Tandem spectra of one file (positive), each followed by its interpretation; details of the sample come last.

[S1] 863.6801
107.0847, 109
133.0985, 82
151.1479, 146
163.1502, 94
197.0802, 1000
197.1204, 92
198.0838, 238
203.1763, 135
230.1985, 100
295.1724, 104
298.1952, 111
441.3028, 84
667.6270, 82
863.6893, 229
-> By mass alone: 151.1479 C11H19+. Elutes at 1250 s.

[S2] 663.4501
97.1005, 97 = C7H13+
119.1077, 68
211.1205, 73
383.1392, 182 = C22H24O4P+
385.1427, 107
390.9516, 76
439.2042, 685 = C26H32O4P+
440.2047, 88
495.2629, 1000 = C30H40O4P+
496.2696, 301 = C30H41O4P+•
551.3322, 206
607.3978, 138
608.4016, 119 = C38H57O4P+•
663.4550, 210 = C42H64O4P+ precursor
-> Likely formula C42H63O4P ([M+H]+, ion C42H64O4P+). Elutes at 1255 s.
Ranked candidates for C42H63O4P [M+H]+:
  Tris(2,4-di-tert-butylphenyl)phosphate, CC(C)(C)c1ccc(OP(=O)(Oc2ccc(C(C)(C)C)cc2C(C)(C)C)Oc2ccc(C(C)(C)C)cc2C(C)(C)C)c(C(C)(C)C)c1 0.43
  tris(2,6-ditert-butylphenyl) phosphate, CC(C)(C)c1cccc(C(C)(C)C)c1OP(=O)(Oc1c(C(C)(C)C)cccc1C(C)(C)C)Oc1c(C(C)(C)C)cccc1C(C)(C)C 0.11
  tris(2,5-ditert-butylphenyl) phosphate, CC(C)(C)c1ccc(C(C)(C)C)c(OP(=O)(Oc2cc(C(C)(C)C)ccc2C(C)(C)C)Oc2cc(C(C)(C)C)ccc2C(C)(C)C)c1 0.07
  tris(2,3-ditert-butylphenyl) phosphate, CC(C)(C)c1cccc(OP(=O)(Oc2cccc(C(C)(C)C)c2C(C)(C)C)Oc2cccc(C(C)(C)C)c2C(C)(C)C)c1C(C)(C)C 0.05
  not listed 0.34

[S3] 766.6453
81.0699, 643 = C6H9+
95.0842, 528 = C7H11+
107.0852, 206 = C8H11+
109.1008, 657 = C8H13+
121.1016, 382 = C9H13+
123.1172, 407 = C9H15+
133.1017, 240 = C10H13+
135.1156, 278 = C10H15+
137.1329, 269 = C10H17+
147.1151, 235
149.1310, 412 = C11H17+
151.0751, 1000 = C9H11O2+
161.1326, 334 = C12H17+
766.6508, 194 = C53H84NO2+ precursor
-> Tentatively Plastoquinone, CC(C)=CCCC(C)=CCCC(C)=CCCC(C)=CCCC(C)=CCCC(C)=CCCC(C)=CCCC(C)=CCCC(C)=CCC1=CC(=O)C(C)=C(C)C1=O (C53H80O2, [M+NH4]+). Elutes at 1256 s.
Ranked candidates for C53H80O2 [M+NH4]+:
  Plastoquinone, CC(C)=CCCC(C)=CCCC(C)=CCCC(C)=CCCC(C)=CCCC(C)=CCCC(C)=CCCC(C)=CCCC(C)=CCC1=CC(=O)C(C)=C(C)C1=O 0.64
  not listed 0.36

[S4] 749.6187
81.0694, 212 = C6H9+
95.0860, 228 = C7H11+
109.1010, 244 = C8H13+
119.0865, 139 = C9H11+
123.1204, 156
135.1173, 181 = C10H15+
137.1302, 232
149.1316, 331 = C11H17+
151.0753, 1000 = C9H11O2+
177.1625, 133 = C13H21+
191.1067, 121 = C12H15O2+
203.1064, 151 = C13H15O2+
229.1946, 132 = C17H25+
749.6223, 634 = C53H81O2+ precursor
-> Tentative composition C53H81O2+. A better scan would help confirm this. Elutes at 1259 s.
Ranked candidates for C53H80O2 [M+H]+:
  Plastoquinone, CC(C)=CCCC(C)=CCCC(C)=CCCC(C)=CCCC(C)=CCCC(C)=CCCC(C)=CCCC(C)=CCCC(C)=CCC1=CC(=O)C(C)=C(C)C1=O 0.27
  CC(C)=CCCC(C)=CCCC(C)=CCCC(C)=CCCC(C)=CCCC=C(C)CCC(C)=CCCC(C)=CCCC(C)=CCC1=CC(=O)C(C)=C(C)C1=O 0.03
  CC(C)=CCCC(C)=CCCC(C)=CCCC(C)=CCCC(C)=CCCC(C)=CCCC(C)=CCCC(C)=CCCC(C)=CCCC1=CC(=O)C=C(C)C1=O 0.03
  not listed 0.67

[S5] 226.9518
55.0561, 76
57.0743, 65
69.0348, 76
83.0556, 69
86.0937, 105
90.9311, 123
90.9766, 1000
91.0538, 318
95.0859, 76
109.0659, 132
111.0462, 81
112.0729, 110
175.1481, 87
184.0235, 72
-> Not annotated. Elutes at 1263 s.

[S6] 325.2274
79.0548, 62 = C6H7+ (piece *c1ccccc1)
86.0462, 96
86.0965, 728 = C5H12N+
87.0990, 57
91.0540, 1000 = C7H7+ benzyl/tropylium
92.0593, 115
98.9838, 212
124.0832, 77
134.0983, 86
148.0777, 57
174.9913, 108
233.1632, 192 = C14H21N2O+
234.1620, 65
266.1372, 67
-> Likely Denatonium, CC[N+](CC)(CC(=O)Nc1c(C)cccc1C)Cc1ccccc1 (C21H29N2O, [M]+). Elutes at 1263 s.
Ranked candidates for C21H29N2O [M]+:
  Denatonium, CC[N+](CC)(CC(=O)Nc1c(C)cccc1C)Cc1ccccc1 0.85
  not listed 0.15

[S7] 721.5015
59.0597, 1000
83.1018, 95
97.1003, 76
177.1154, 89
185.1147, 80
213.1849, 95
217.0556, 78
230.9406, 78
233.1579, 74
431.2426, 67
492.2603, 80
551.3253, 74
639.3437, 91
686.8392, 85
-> By mass alone: 97.1003 C7H13+, 59.0597 C2H7N2+. Elutes at 1269 s.

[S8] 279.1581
45.0363, 183
56.0584, 121
57.0774, 103
77.0377, 83 = C6H5+
85.0995, 91
107.1091, 91
108.0815, 125
121.0479, 79
149.0238, 1000 = C8H5O3+
151.0237, 79
193.0862, 89 = C11H13O3+
193.7937, 87
201.0478, 91
219.0626, 85
-> Likely formula C16H22O4 ([M+H]+, ion C16H23O4+). Likely class: Benzene and substituted derivatives. Elutes at 1270 s.
Ranked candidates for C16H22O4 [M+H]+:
  Dibutyl phthalate, CCCCOC(=O)c1ccccc1C(=O)OCCCC 0.12
  Octyl hydrogen phthalate, CCCCCCCCOC(=O)c1ccccc1C(=O)O 0.06
  Diisobutyl phthalate, CC(C)COC(=O)c1ccccc1C(=O)OCC(C)C 0.04
  not listed 0.78

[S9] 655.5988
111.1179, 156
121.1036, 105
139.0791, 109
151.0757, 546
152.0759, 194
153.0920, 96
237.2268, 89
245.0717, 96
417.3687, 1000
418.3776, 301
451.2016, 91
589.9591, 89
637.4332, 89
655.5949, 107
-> Tentative composition C44H79O3+. Elutes at 1279 s.

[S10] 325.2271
72.0798, 109 = C4H10N+
84.0818, 209 = C5H10N+
86.0968, 974 = C5H12N+
91.0538, 1000 = C7H7+ benzyl/tropylium
92.0614, 107 = C7H8+•
95.0880, 117
97.1011, 107 = C7H13+
98.9621, 113
98.9836, 576
105.0451, 104 = C6H5N2+
108.0918, 104
233.1649, 307 = C14H21N2O+
234.1670, 109
325.2288, 193 = C21H29N2O+ precursor
-> Likely Denatonium, CC[N+](CC)(CC(=O)Nc1c(C)cccc1C)Cc1ccccc1 (C21H29N2O, [M]+). Elutes at 1289 s.
Ranked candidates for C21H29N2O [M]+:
  Denatonium, CC[N+](CC)(CC(=O)Nc1c(C)cccc1C)Cc1ccccc1 0.84
  not listed 0.16

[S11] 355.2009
45.0342, 49 = C2H5O+
59.0606, 115 = C2H7N2+
86.0968, 1000 = C5H12N+
87.0991, 107
91.0545, 591 = C7H7+
92.0571, 133
100.1109, 50 = C6H14N+
109.1032, 48
115.0386, 55 = C5H7O3+
132.0722, 61
159.1192, 58
247.1420, 70 = C14H19N2O2+
263.1424, 84 = C19H19O+
355.2032, 120 = C21H27N2O3+ precursor
-> Tentative composition C21H27N2O3+. A better scan would help confirm this. Elutes at 1291 s.

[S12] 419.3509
57.0700, 76 = C4H9+
59.0601, 62
71.0852, 181 = C5H11+
85.1000, 118 = C6H13+
90.9767, 69
95.0848, 52 = C7H11+
107.0487, 1000 = C7H7O+
107.0758, 61
108.0527, 66
109.1018, 57 = C8H13+
121.0641, 161 = C8H9O+
149.0241, 202
149.0583, 121 = C9H9O2+
167.0325, 53
-> Likely formula C27H46O3 ([M+H]+, ion C27H47O3+). Likely class: Fatty Acyls. Elutes at 1300 s.
Ranked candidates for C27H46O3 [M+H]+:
  octadecyl 3-(4-hydroxyphenyl)propanoate, CCCCCCCCCCCCCCCCCCOC(=O)CCc1ccc(O)cc1 0.29
  not listed 0.71

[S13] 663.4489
57.0726, 77
93.0700, 88 = C7H9+
171.0127, 74
223.1636, 82
383.1385, 132 = C22H24O4P+
384.1439, 103
439.2013, 454 = C26H32O4P+
440.2120, 131 = C26H33O4P+•
495.2675, 1000 = C30H40O4P+
496.2677, 184
497.2685, 156
551.3230, 225
607.4020, 89
663.4529, 337 = C42H64O4P+ precursor
-> Likely formula C42H63O4P ([M+H]+, ion C42H64O4P+). Likely class: Organic phosphoric acids and derivatives. Elutes at 1307 s.
Ranked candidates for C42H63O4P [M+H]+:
  Tris(2,4-di-tert-butylphenyl)phosphate, CC(C)(C)c1ccc(OP(=O)(Oc2ccc(C(C)(C)C)cc2C(C)(C)C)Oc2ccc(C(C)(C)C)cc2C(C)(C)C)c(C(C)(C)C)c1 0.32
  tris(2,6-ditert-butylphenyl) phosphate, CC(C)(C)c1cccc(C(C)(C)C)c1OP(=O)(Oc1c(C(C)(C)C)cccc1C(C)(C)C)Oc1c(C(C)(C)C)cccc1C(C)(C)C 0.06
  tris(2,5-ditert-butylphenyl) phosphate, CC(C)(C)c1ccc(C(C)(C)C)c(OP(=O)(Oc2cc(C(C)(C)C)ccc2C(C)(C)C)Oc2cc(C(C)(C)C)ccc2C(C)(C)C)c1 0.05
  tris(2,3-ditert-butylphenyl) phosphate, CC(C)(C)c1cccc(OP(=O)(Oc2cccc(C(C)(C)C)c2C(C)(C)C)Oc2cccc(C(C)(C)C)c2C(C)(C)C)c1C(C)(C)C 0.04
  not listed 0.53

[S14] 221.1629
59.0476, 58
65.0387, 68 = C5H5+
86.0995, 79
91.0544, 1000 = C7H7+
92.0578, 117
93.0682, 74
106.0779, 68
107.0850, 74 = C8H11+
129.1024, 102 = C6H13N2O+
130.0857, 143
130.1041, 90
142.0678, 68
147.0949, 71
149.0231, 104
-> Tentative composition C13H21N2O+. This spectrum alone may not be enough to confirm it. Elutes at 1312 s.

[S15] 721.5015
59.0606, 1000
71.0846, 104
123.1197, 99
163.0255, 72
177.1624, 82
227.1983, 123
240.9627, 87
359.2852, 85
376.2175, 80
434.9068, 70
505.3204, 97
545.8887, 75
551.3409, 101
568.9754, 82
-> By mass alone: 71.0846 C5H11+, 59.0606 C2H7N2+. Elutes at 1314 s.

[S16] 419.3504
57.0701, 120 = C4H9+
59.0602, 123
60.0911, 42
71.0848, 189 = C5H11+
84.0893, 44
85.1009, 57 = C6H13+
107.0485, 1000 = C7H7O+
108.0514, 80
135.1159, 69 = C10H15+
149.0224, 203
149.0582, 155
150.0272, 61
226.9495, 43
-> Likely formula C27H46O3 ([M+H]+, ion C27H47O3+). A better scan would help confirm this. Elutes at 1325 s.
Ranked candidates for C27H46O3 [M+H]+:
  octadecyl 3-(4-hydroxyphenyl)propanoate, CCCCCCCCCCCCCCCCCCOC(=O)CCc1ccc(O)cc1 0.26
  not listed 0.74

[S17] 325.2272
67.0554, 67
81.0699, 83 = C6H9+
86.0966, 740 = C5H12N+
90.0671, 81
91.0537, 1000 = C7H7+ benzyl/tropylium
91.0761, 60
92.0563, 94
98.9834, 500
99.0130, 64
119.0865, 60 = C9H11+
174.9922, 88
215.0299, 59
233.1678, 220
234.1690, 90
-> Likely Denatonium, CC[N+](CC)(CC(=O)Nc1c(C)cccc1C)Cc1ccccc1 (C21H29N2O, [M]+). Elutes at 1329 s.
Ranked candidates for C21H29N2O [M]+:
  Denatonium, CC[N+](CC)(CC(=O)Nc1c(C)cccc1C)Cc1ccccc1 0.86
  not listed 0.14

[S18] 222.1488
45.0327, 85 = C2H5O+
54.0766, 83
57.0712, 83
69.0696, 104 = C5H9+
83.9978, 83
90.9983, 81
91.0542, 1000 = C7H7+
95.0477, 96
127.0251, 100
131.0865, 96 = C10H11+
164.1068, 146 = C10H14NO+
165.0922, 98
191.0852, 83
222.1467, 106 = C13H20NO2+ precursor
-> Tentative composition C13H20NO2+. Likely class: Benzene and substituted derivatives. Elutes at 1337 s.

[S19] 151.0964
45.0334, 1000 = C2H5O+
59.0502, 131 = C3H7O+
70.0722, 85
122.0429, 90
124.0756, 166
-> Likely formula C6H14O4 ([M+H]+, ion C6H15O4+). Elutes at 1352 s.
Ranked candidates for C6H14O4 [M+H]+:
  2-(1-hydroxypropoxy)propane-1,3-diol, CCC(O)OC(CO)CO 0.14
  hexane-1,2,3,6-tetrol, OCCCC(O)C(O)CO 0.04
  not listed 0.82

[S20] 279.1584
45.0331, 127 = C2H5O+
57.0697, 333 = C4H9+
58.0719, 79
65.0369, 70
91.0529, 77 = C7H7+
110.0959, 96
121.0413, 138
149.0234, 1000 = C8H5O3+
150.0259, 80
167.0339, 152 = C8H7O4+
177.0555, 84 = C10H9O3+
213.0515, 94
220.0650, 86
263.1221, 70
-> Likely formula C16H22O4 ([M+H]+, ion C16H23O4+). Elutes at 1354 s.

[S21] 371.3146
57.0714, 209
71.0851, 124 = C5H11+
72.0890, 81
83.0480, 276 = C5H7O+
88.0761, 102
91.0545, 81 = C7H7+
97.1011, 94 = C7H13+
101.0595, 152 = C5H9O2+
111.0437, 154 = C6H7O2+
129.0540, 1000 = C6H9O3+
130.0567, 102
145.1001, 85 = C11H13+
147.0647, 291 = C6H11O4+
234.1689, 104
-> Likely Di(2-ethylhexyl) adipate, CCCCC(CC)COC(=O)CCCCC(=O)OCC(CC)CCCC (C22H42O4, [M+H]+). Likely class: Fatty Acyls. Elutes at 1367 s.
Ranked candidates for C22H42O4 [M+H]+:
  Di(2-ethylhexyl) adipate, CCCCC(CC)COC(=O)CCCCC(=O)OCC(CC)CCCC 0.82
  not listed 0.18

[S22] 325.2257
59.0627, 106
80.9723, 153
84.0816, 85 = C5H10N+
86.0970, 463 = C5H12N+
91.0535, 1000 = C7H7+ benzyl/tropylium
92.0556, 64
98.9842, 361
105.0455, 72 = C6H5N2+
113.0566, 62
228.2330, 65
233.1628, 374 = C14H21N2O+
233.2340, 67
234.1666, 103
325.2259, 225 = C21H29N2O+ precursor
-> Likely Denatonium, CC[N+](CC)(CC(=O)Nc1c(C)cccc1C)Cc1ccccc1 (C21H29N2O, [M]+). Elutes at 1368 s.
Ranked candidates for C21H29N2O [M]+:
  Denatonium, CC[N+](CC)(CC(=O)Nc1c(C)cccc1C)Cc1ccccc1 0.85
  not listed 0.15

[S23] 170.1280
55.0190, 123
57.0723, 152
68.0488, 206 = C4H6N+
70.0659, 489 = C4H8N+
81.0695, 404 = C6H9+
97.0630, 171
109.0650, 123 = C7H9O+
111.0914, 1000 = C6H11N2+
113.0946, 136
123.1122, 128
125.0591, 123
130.0736, 126
142.0491, 126
170.1247, 126
-> Likely formula C8H15N3O ([M+H]+, ion C8H16N3O+). Elutes at 1373 s.

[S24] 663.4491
133.1008, 94 = C10H13+
383.0595, 86
383.1383, 315 = C22H24O4P+
384.1497, 82
439.2047, 604 = C26H32O4P+
440.1995, 252
495.2675, 1000 = C30H40O4P+
496.2698, 237
497.2628, 113
502.0409, 92
551.3295, 428 = C34H48O4P+
552.3299, 161
607.3829, 266
663.4434, 266
-> Likely Tris(2,4-di-tert-butylphenyl)phosphate, CC(C)(C)c1ccc(OP(=O)(Oc2ccc(C(C)(C)C)cc2C(C)(C)C)Oc2ccc(C(C)(C)C)cc2C(C)(C)C)c(C(C)(C)C)c1 or a close isomer (C42H63O4P, [M+H]+). Elutes at 1373 s.
Ranked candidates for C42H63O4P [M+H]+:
  Tris(2,4-di-tert-butylphenyl)phosphate, CC(C)(C)c1ccc(OP(=O)(Oc2ccc(C(C)(C)C)cc2C(C)(C)C)Oc2ccc(C(C)(C)C)cc2C(C)(C)C)c(C(C)(C)C)c1 0.43
  tris(2,3-ditert-butylphenyl) phosphate, CC(C)(C)c1cccc(OP(=O)(Oc2cccc(C(C)(C)C)c2C(C)(C)C)Oc2cccc(C(C)(C)C)c2C(C)(C)C)c1C(C)(C)C 0.05
  tris(2,6-ditert-butylphenyl) phosphate, CC(C)(C)c1cccc(C(C)(C)C)c1OP(=O)(Oc1c(C(C)(C)C)cccc1C(C)(C)C)Oc1c(C(C)(C)C)cccc1C(C)(C)C 0.05
  tris(2,5-ditert-butylphenyl) phosphate, CC(C)(C)c1ccc(C(C)(C)C)c(OP(=O)(Oc2cc(C(C)(C)C)ccc2C(C)(C)C)Oc2cc(C(C)(C)C)ccc2C(C)(C)C)c1 0.05
  not listed 0.42

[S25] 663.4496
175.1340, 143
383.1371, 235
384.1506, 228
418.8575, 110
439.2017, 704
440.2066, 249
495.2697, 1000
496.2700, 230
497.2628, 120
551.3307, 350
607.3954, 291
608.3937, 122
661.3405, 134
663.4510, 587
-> Composition C42H64O4P+; not identified further. A better scan would help confirm this. Elutes at 1398 s.

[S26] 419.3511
45.0332, 74 = C2H5O+
59.0606, 173
59.0781, 74
71.0849, 334 = C5H11+
85.1013, 144 = C6H13+
90.9644, 103
107.0487, 1000 = C7H7O+
108.0534, 123
121.0286, 132 = C7H5O2+
121.0629, 192
149.0232, 269
149.0592, 324 = C9H9O2+
171.1377, 93 = C10H19O2+
216.9217, 93
-> Tentative composition C27H47O3+. Elutes at 1404 s.
Ranked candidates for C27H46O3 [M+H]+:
  21-(4-hydroxyphenyl)henicosanoic acid, O=C(O)CCCCCCCCCCCCCCCCCCCCc1ccc(O)cc1 0.14
  octadecyl 3-(4-hydroxyphenyl)propanoate, CCCCCCCCCCCCCCCCCCOC(=O)CCc1ccc(O)cc1 0.05
  3-(4-octadecoxyphenyl)propanoic acid, CCCCCCCCCCCCCCCCCCOc1ccc(CCC(=O)O)cc1 0.03
  not listed 0.78

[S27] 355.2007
58.9670, 44
83.0488, 44 = C5H7O+
84.0797, 61 = C5H10N+
86.0960, 1000 = C5H12N+
91.0547, 641 = C7H7+
112.0758, 66 = C6H10NO+
143.0699, 52 = C7H11O3+
178.0990, 51
220.0593, 44
247.1441, 49 = C14H19N2O2+
248.1464, 44
263.1398, 84 = C14H19N2O3+
281.1769, 42
355.2010, 225 = C21H27N2O3+ precursor
-> Tentative composition C21H27N2O3+. A better scan would help confirm this. Elutes at 1408 s.

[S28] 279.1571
45.0328, 117 = C2H5O+
57.0683, 99
86.0948, 99
93.0313, 117
93.0701, 108 = C7H9+
95.0162, 97
105.0701, 104 = C8H9+
110.0963, 111
117.0549, 99 = C5H9O3+
149.0237, 1000 = C8H5O3+
149.0700, 111
150.0281, 106
162.1262, 97
243.0954, 95
-> [M+H]+ of C16H22O4; a weak lead is Dibutyl phthalate, CCCCOC(=O)c1ccccc1C(=O)OCCCC or something close to it. Elutes at 1417 s.
Ranked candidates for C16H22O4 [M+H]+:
  Octyl hydrogen phthalate, CCCCCCCCOC(=O)c1ccccc1C(=O)O 0.10
  Dibutyl phthalate, CCCCOC(=O)c1ccccc1C(=O)OCCCC 0.06
  Diisobutyl phthalate, CC(C)COC(=O)c1ccccc1C(=O)OCC(C)C 0.04
  not listed 0.80

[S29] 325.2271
56.0485, 57 = C3H6N+
69.0695, 79 = C5H9+
84.0828, 69
86.0961, 979 = C5H12N+
87.1003, 79
89.0580, 62
91.0541, 1000 = C7H7+ benzyl/tropylium
92.0582, 102
98.9835, 263
122.1011, 73
148.0734, 64
233.1653, 266 = C14H21N2O+
234.1678, 108
325.2273, 134 = C21H29N2O+ precursor
-> Likely Denatonium, CC[N+](CC)(CC(=O)Nc1c(C)cccc1C)Cc1ccccc1 (C21H29N2O, [M]+). Elutes at 1420 s.
Ranked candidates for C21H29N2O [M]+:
  Denatonium, CC[N+](CC)(CC(=O)Nc1c(C)cccc1C)Cc1ccccc1 0.86
  not listed 0.14

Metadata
Organism or sample type: Nepenthes x ventrata
MS platform: Bruker Daltonics maXis series
Study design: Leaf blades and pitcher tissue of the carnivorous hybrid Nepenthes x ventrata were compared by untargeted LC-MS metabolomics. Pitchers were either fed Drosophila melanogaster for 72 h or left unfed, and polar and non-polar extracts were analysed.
Time: 72 h
Extract: non-polar (MTBE)
Treatment: fed Drosophila melanogaster
Material: leaf blade
Method: diluted 1:10 injection, positive mode
Dataset: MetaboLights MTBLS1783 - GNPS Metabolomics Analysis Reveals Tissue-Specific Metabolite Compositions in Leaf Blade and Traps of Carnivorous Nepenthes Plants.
Tags: GNPS Metabolomics MetaboLights
